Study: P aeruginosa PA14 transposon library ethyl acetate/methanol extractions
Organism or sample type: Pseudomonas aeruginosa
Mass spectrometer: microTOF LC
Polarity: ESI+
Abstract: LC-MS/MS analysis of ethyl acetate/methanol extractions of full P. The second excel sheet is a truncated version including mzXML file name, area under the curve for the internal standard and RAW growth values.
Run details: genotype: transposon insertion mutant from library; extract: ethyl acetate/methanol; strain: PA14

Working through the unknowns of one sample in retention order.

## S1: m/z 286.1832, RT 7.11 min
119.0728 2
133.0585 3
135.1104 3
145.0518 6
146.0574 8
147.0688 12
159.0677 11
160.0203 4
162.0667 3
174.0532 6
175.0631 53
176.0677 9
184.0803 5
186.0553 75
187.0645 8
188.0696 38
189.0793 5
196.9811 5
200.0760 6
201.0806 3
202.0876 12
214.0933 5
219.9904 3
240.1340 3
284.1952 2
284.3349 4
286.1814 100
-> Likely calcium adduct ion: CaC15H29NNa+.

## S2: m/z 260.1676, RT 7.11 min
118.0664 2 C8H8N+
121.0493 2
130.0650 3 C9H8N+
132.0458 3 C8H6NO+
134.0603 2 C8H8NO+
146.0653 4
147.0702 3
159.0762 6
162.0540 7 C9H8NO2+
175.0625 47
176.0770 3
186.0518 11
187.0581 2
188.0731 24
189.0777 6
190.0826 3
198.1009 2
199.0980 3
200.0705 4
202.0861 6 C12H12NO2+
216.7878 3
258.1626 6
260.1655 100
-> Ion C16H22NO2+, likely [M+H]+ of C16H21NO2; structure open.
Ranked candidates for C16H21NO2 [M+H]+: 2-heptyl-3-hydroxy-4(1H)-Quinolone, CCCCCCCc1nc2ccccc2c(O)c1O 37%; other 63%

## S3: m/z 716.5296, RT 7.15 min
71.0829 7
79.0541 7 C6H7+
81.0730 8
83.0882 8
93.0738 9
107.0869 6 C8H11+
122.1105 6
135.1326 8
139.1558 8
163.1559 6
164.0084 10
200.1066 7
209.1880 7 C14H25O+
219.1781 6
233.2208 10
237.2272 16
239.2384 8 C16H31O+
260.1567 7
265.2531 19 C18H33O+
277.1367 7
280.2621 12 C18H34NO+
281.2585 6
282.2857 8
286.1841 13
288.1958 9 C18H26NO2+
308.2940 15 C20H38NO+
311.2486 7
313.2827 8
314.1069 7
339.2872 11 C21H39O3+
550.4664 9
550.8853 6
575.5111 100
576.4985 43 C36H66NO4+
577.5225 50 C37H69O4+
578.5232 22
-> Tentative composition C39H75NO8P+.

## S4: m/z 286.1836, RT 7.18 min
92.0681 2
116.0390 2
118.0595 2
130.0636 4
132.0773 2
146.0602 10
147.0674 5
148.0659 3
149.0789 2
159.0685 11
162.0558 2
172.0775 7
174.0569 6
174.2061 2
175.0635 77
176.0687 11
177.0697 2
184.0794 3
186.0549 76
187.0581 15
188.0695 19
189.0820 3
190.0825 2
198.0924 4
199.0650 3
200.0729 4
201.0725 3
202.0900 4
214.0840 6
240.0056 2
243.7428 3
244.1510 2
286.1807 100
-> Likely calcium adduct ion: CaC15H29NNa+.

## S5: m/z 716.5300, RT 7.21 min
81.0673 4
83.0825 4
95.0850 6 C7H11+
121.1055 6
135.1179 11 C10H15+
149.1363 7
153.1298 4
164.0054 12
165.1627 6 C12H21+
198.0563 4 C12H8NO2+
237.2278 10
239.2301 5
253.1873 4
265.2552 13 C18H33O+
278.1567 3
280.2713 7
281.2696 7
282.2757 5
286.1809 4
288.1849 5
308.2993 12
311.2527 7
313.2769 4
339.2909 10 C21H39O3+
339.3935 4
371.2991 3
427.2029 4
462.2978 6 C23H45NO6P+
497.2771 4
513.4255 3
552.5151 3
575.5071 100 C37H67O4+
576.5057 46 C33H71NO4P+
577.5227 64 C37H69O4+
578.5258 14
579.5218 7
-> Ion C39H75NO8P+, likely [M+H]+ of C39H74NO8P; structure open. This scan alone may not settle the call.

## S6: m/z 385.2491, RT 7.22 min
102.0136 21
102.9461 3
103.0107 5
113.0107 3
118.9686 2
160.9969 61
161.9980 2
162.9916 4
165.1651 2
199.8364 3
212.2137 2
231.0893 2
273.1211 100 C11H21N4S2+
274.1219 14
275.1160 11
276.1087 3
383.2809 3
-> Ion C19H37N4S2+, likely [M+H]+ of C19H36N4S2; structure open.
Ranked candidates for C19H36N4S2 [M+H]+: 6-(dioctylamino)-1H-1,3,5-triazine-2,4-dithione, CCCCCCCCN(CCCCCCCC)c1nc(=S)[nH]c(=S)[nH]1 10%; 6-[bis(2-ethylhexyl)amino]-1H-1,3,5-triazine-2,4-dithione, CCCCC(CC)CN(CC(CC)CCCC)c1nc(=S)[nH]c(=S)[nH]1 6%; other 84%

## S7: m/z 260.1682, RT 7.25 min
82.0689 2
104.0484 2
120.0487 2
133.0514 2
134.0605 2 C8H8NO+
146.0593 10 C9H8NO+
147.0679 14
158.0671 2
159.0653 3
160.0769 3 C10H10NO+
161.0555 1
162.0588 3
172.0718 4
174.0549 3 C10H8NO2+
175.0632 48
176.0665 10
178.0468 2
186.0588 8
188.0722 13 C11H10NO2+
201.0728 2
202.0864 3 C12H12NO2+
214.1248 3 C14H16NO+
258.1474 6
260.1669 100 C16H22NO2+ (precursor)
-> Ion C16H22NO2+, likely [M+H]+ of C16H21NO2; structure open.
Ranked candidates for C16H21NO2 [M+H]+: 2-heptyl-3-hydroxy-4(1H)-Quinolone, CCCCCCCc1nc2ccccc2c(O)c1O 24%; other 76%

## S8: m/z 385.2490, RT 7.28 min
80.0602 3
102.0136 25
104.0091 2
118.9748 17 C2H3N2S2+
120.9678 2
126.0469 2
160.9938 68
161.9934 8
162.9779 2
233.0939 2
273.1221 100 C11H21N4S2+
274.1241 15
275.1215 7
278.1346 2
288.1953 3
295.2608 2
302.1903 3
382.2848 3
383.2575 3
385.2439 54 C19H37N4S2+ (precursor)
-> Ion C19H37N4S2+, likely [M+H]+ of C19H36N4S2; structure open.
Ranked candidates for C19H36N4S2 [M+H]+: 6-(dioctylamino)-1H-1,3,5-triazine-2,4-dithione, CCCCCCCCN(CCCCCCCC)c1nc(=S)[nH]c(=S)[nH]1 10%; 6-[bis(2-ethylhexyl)amino]-1H-1,3,5-triazine-2,4-dithione, CCCCC(CC)CN(CC(CC)CCCC)c1nc(=S)[nH]c(=S)[nH]1 6%; other 84%

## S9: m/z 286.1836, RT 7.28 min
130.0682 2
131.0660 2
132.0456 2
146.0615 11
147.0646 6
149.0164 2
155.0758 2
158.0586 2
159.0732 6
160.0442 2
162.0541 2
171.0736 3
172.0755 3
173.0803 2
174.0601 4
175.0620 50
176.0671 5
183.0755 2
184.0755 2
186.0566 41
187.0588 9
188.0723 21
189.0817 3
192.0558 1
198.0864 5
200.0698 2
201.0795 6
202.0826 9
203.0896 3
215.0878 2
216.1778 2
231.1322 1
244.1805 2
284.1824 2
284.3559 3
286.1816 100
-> Likely calcium adduct ion: CaC15H29NNa+.

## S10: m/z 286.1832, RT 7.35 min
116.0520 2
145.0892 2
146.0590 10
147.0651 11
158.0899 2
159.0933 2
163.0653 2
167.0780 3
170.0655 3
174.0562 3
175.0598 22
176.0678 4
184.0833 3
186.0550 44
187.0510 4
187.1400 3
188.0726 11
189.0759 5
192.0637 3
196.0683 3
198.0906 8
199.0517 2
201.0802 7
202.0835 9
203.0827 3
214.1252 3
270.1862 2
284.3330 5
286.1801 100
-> Likely calcium adduct ion: CaC17H28N+.

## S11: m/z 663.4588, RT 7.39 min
67.0574 10
307.1028 7
311.3104 5
327.0713 9
328.0969 6
329.0790 5
363.1788 10
383.1398 21 C22H24O4P+
384.1382 10
407.9377 5
409.3164 10
416.7131 10
439.1996 54 C26H32O4P+
440.1975 5
483.3724 6
491.4358 6
495.2635 99 C30H40O4P+
495.3860 5
496.2725 20
551.3303 100 C34H48O4P+
552.3347 32
553.3546 10
554.3296 5
558.8108 6
574.5912 6
607.3918 26 C38H56O4P+
608.3958 18
639.9586 6
661.4914 4
-> Likely Tris(2,4-di-tert-butylphenyl)phosphate, CC(C)(C)c1ccc(OP(=O)(Oc2ccc(C(C)(C)C)cc2C(C)(C)C)Oc2ccc(C(C)(C)C)cc2C(C)(C)C)c(C(C)(C)C)c1 (C42H63O4P, [M+H]+). Likely class: Organic phosphoric acids and derivatives.
Ranked candidates for C42H63O4P [M+H]+: Tris(2,4-di-tert-butylphenyl)phosphate, CC(C)(C)c1ccc(OP(=O)(Oc2ccc(C(C)(C)C)cc2C(C)(C)C)Oc2ccc(C(C)(C)C)cc2C(C)(C)C)c(C(C)(C)C)c1 81%; other 19%

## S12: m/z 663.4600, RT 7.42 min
147.1174 4 C11H15+
150.1324 3
199.1264 5
251.0500 5
307.0993 5
327.0796 15
328.0634 4
363.1661 4
371.6575 6
383.1399 31 C22H24O4P+
384.1393 8
384.3473 3
385.0474 5
439.2047 56 C26H32O4P+
440.2086 21
441.2120 5
463.3117 6
473.1043 3
495.2711 100 C30H40O4P+
496.2756 23
497.2828 8 C30H42O4P+
551.3337 64 C34H48O4P+
552.3340 37
553.2105 4
553.3511 3
607.3950 32 C38H56O4P+
607.9645 5
608.4014 18
609.3872 2
661.4930 8
-> Likely Tris(2,4-di-tert-butylphenyl)phosphate, CC(C)(C)c1ccc(OP(=O)(Oc2ccc(C(C)(C)C)cc2C(C)(C)C)Oc2ccc(C(C)(C)C)cc2C(C)(C)C)c(C(C)(C)C)c1 (C42H63O4P, [M+H]+). Likely class: Organic phosphoric acids and derivatives.
Ranked candidates for C42H63O4P [M+H]+: Tris(2,4-di-tert-butylphenyl)phosphate, CC(C)(C)c1ccc(OP(=O)(Oc2ccc(C(C)(C)C)cc2C(C)(C)C)Oc2ccc(C(C)(C)C)cc2C(C)(C)C)c(C(C)(C)C)c1 82%; other 18%

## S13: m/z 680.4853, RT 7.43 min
147.1252 9
153.1307 7
164.1437 6 C11H18N+
165.0842 11
327.0851 6
383.1477 24
384.1483 8
439.2065 52 C26H32O4P+
440.1978 9 C25H31NO4P+
495.0242 5
495.2688 81 C30H40O4P+
496.2830 20
551.3360 100
552.3370 58
553.3304 11
569.4750 8 C41H61O+
607.3996 86
608.3972 37
609.4743 8
663.4564 23 C42H64O4P+
664.4589 11
677.4108 10
-> Tentative composition C42H67NO4P+. Likely class: Organic phosphoric acids and derivatives.

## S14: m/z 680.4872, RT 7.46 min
164.1440 9 C11H18N+
227.1883 13
233.1548 8
251.0537 7
369.2292 8
383.1508 19
384.1367 9 C21H23NO4P+
439.2039 49 C26H32O4P+
440.2202 13
440.3560 5
495.2743 100
496.2845 21
551.3352 73
552.3323 20
607.3939 72 C38H56O4P+
608.4018 31
609.4027 23 C38H58O4P+
663.4574 27 C42H64O4P+
664.4597 20
678.4595 5
-> Tentative composition C42H67NO4P+. Likely class: Organic phosphoric acids and derivatives. This scan alone may not settle the call.

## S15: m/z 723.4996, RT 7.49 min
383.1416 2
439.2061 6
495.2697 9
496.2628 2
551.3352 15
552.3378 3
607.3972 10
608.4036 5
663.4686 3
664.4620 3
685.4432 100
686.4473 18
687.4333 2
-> Tentative composition C39H73NaO8P+. This ion alone may not settle the call. Some main peaks are unassigned, so the spectrum may be mixed.

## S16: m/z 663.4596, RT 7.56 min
130.1556 9
307.1109 16
327.0689 30
331.2924 8
363.1758 7
383.1381 41 C22H24O4P+
384.1316 11
439.2018 57 C26H32O4P+
440.2031 21
442.2060 5
495.2613 100 C30H40O4P+
496.2679 38
497.2688 13
551.1097 6
551.3237 90 C34H48O4P+
552.3336 19
552.6371 7
553.3266 9
607.3984 22
608.3975 13
-> Likely Tris(2,4-di-tert-butylphenyl)phosphate, CC(C)(C)c1ccc(OP(=O)(Oc2ccc(C(C)(C)C)cc2C(C)(C)C)Oc2ccc(C(C)(C)C)cc2C(C)(C)C)c(C(C)(C)C)c1 (C42H63O4P, [M+H]+). Likely class: Organic phosphoric acids and derivatives.
Ranked candidates for C42H63O4P [M+H]+: Tris(2,4-di-tert-butylphenyl)phosphate, CC(C)(C)c1ccc(OP(=O)(Oc2ccc(C(C)(C)C)cc2C(C)(C)C)Oc2ccc(C(C)(C)C)cc2C(C)(C)C)c(C(C)(C)C)c1 75%; other 25%
